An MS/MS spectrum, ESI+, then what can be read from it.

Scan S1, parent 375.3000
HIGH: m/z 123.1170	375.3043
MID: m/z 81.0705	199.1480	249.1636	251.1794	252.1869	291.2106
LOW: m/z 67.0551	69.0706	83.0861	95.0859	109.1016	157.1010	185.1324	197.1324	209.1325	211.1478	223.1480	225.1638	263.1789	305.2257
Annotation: Fragments with one fitting formula: 157.1010 C12H13+, 123.1170 C9H15+, 95.0859 C7H11+, 81.0705 C6H9+, 69.0706 C5H9+. Candidate ion formulas, none certain: C23H39N2O2+, score 0.21. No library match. Retention 3848 s.

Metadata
Organism: Aspergillus nidulans
Instrument: Q Exactive
Preparation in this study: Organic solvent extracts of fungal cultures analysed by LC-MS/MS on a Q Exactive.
Extract: organic solvent extract
Strain: FGSC A4
Genotype: wild type
Project: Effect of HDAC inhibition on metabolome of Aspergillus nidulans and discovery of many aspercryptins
